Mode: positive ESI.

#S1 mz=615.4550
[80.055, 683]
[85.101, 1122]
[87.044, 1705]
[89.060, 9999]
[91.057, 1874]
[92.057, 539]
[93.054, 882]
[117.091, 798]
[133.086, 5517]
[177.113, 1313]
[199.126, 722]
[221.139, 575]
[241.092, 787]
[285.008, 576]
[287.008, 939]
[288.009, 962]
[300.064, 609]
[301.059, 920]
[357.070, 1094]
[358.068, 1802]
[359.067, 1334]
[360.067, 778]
Low-mass fragments fit 117.091 C6H13O2+, 93.054 C3H9O3+, 89.060 C4H9O2+, 87.044 C4H7O2+, 85.101 C6H13+. Elutes at 759 s.

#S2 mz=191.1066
[91.055, 1488] <C7H7+ (C5H8O2 lost)>
[93.070, 1858] <C7H9+ (C5H6O2 lost)>
[105.070, 2612] <C8H9+ (C4H6O2 lost)>
[107.086, 2744] <C8H11+ (C4H4O2 lost)>
[109.065, 2383] <C7H9O+ (C5H6O lost)>
[117.070, 1504] <C9H9+ (C3H6O2 lost)>
[119.086, 1898] <C9H11+ (C3H4O2 lost)>
[121.065, 1633]
[131.086, 4148]
[133.101, 2839]
[135.081, 1733]
[145.101, 6620]
[146.976, 1415]
[147.081, 1581] <C10H11O+ (C2H4O lost)>
[149.096, 5795]
[163.075, 1553] <C10H11O2+ (C2H4 lost)>
[163.112, 2164] <C11H15O+ (CO lost)>
[172.956, 6933]
[173.061, 1391]
[173.096, 4360] <C12H13O+ (H2O lost)>
[173.133, 1986]
[191.107, 9999] <C12H15O2+ (precursor)>
Ion formula C12H15O2+; adduct and structure open. (p = 1.00). Elutes at 859 s.

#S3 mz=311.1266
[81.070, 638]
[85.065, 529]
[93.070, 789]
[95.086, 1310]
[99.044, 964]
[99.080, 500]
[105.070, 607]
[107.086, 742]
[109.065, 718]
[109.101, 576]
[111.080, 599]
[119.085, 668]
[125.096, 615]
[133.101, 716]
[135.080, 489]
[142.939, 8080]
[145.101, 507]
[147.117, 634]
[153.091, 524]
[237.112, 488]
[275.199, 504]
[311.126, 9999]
Low-mass fragments fit 119.085 C9H11+, 111.080 C7H11O+, 109.101 C8H13+, 109.065 C7H9O+, 107.086 C8H11+, 105.070 C8H9+, 99.080 C6H11O+, 99.044 C5H7O2+, 95.086 C7H11+, 93.070 C7H9+, 85.065 C5H9O+, 81.070 C6H9+. Formula candidates: C13H28O2PS2+, score 0.09. Elutes at 692 s.

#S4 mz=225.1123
[97.065, 8598] <C6H9O+ (C6H8O3 lost)>
[99.044, 9023] <C5H7O2+ (C7H10O2 lost)>
[105.070, 4047] <C8H9+ (C4H8O4 lost)>
[107.086, 4597] <C8H11+ (C4H6O4 lost)>
[109.065, 5424] <C7H9O+ (C5H8O3 lost)>
[111.080, 4250] <C7H11O+ (C5H6O3 lost)>
[119.086, 4863] <C9H11+ (C3H6O4 lost)>
[123.081, 4494]
[125.060, 4338] <C7H9O2+ (C5H8O2 lost)>
[133.101, 3928]
[147.117, 4218]
[149.060, 6884] <C9H9O2+ (C3H8O2 lost)>
[149.096, 4597]
[161.096, 4040] <C11H13O+ (CH2O2 + H2O lost)>
[165.091, 8134]
[167.070, 4274] <C9H11O3+ (C3H6O lost)>
[167.107, 3994]
[179.107, 3906] <C11H15O2+ (CH2O2 lost)>
[189.128, 5048]
[207.102, 5620] <C12H15O3+ (H2O lost)>
[207.138, 9999]
[225.112, 4094] <C12H17O4+ (precursor)>
Ion formula C12H17O4+; adduct and structure open. (p = 1.00). Elutes at 836 s.

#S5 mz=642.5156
[81.070, 234]
[83.086, 504] <C6H11+>
[85.065, 262]
[85.101, 1791] <C6H13+>
[87.044, 815] <C4H7O2+>
[89.060, 9999] <C4H9O2+>
[95.086, 243]
[97.101, 507] <C7H13+>
[99.117, 252]
[107.086, 228]
[111.117, 421] <C8H15+>
[117.091, 896] <C6H13O2+>
[131.070, 253]
[133.086, 5820]
[177.112, 1415] <C8H17O4+>
[221.138, 303]
[299.294, 350]
[317.326, 230]
[343.321, 362]
[355.071, 439]
[415.253, 363]
[625.488, 336]
[M+NH4]+ of C33H68O10; a weak lead is CCCCCCCCCCCCCCCOCCOCCOCCOCCOCCOCCOCCOCCOCCO or something close to it. (p = 0.50). Elutes at 699 s.
Ranked candidates for C33H68O10 [M+NH4]+: CCCCCCCCCCCCCCCOCCOCCOCCOCCOCCOCCOCCOCCOCCO (50%) | none of these (50%)

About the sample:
Source given for the study: environmental samples
Mass spectrometer: Q Exactive
Preparation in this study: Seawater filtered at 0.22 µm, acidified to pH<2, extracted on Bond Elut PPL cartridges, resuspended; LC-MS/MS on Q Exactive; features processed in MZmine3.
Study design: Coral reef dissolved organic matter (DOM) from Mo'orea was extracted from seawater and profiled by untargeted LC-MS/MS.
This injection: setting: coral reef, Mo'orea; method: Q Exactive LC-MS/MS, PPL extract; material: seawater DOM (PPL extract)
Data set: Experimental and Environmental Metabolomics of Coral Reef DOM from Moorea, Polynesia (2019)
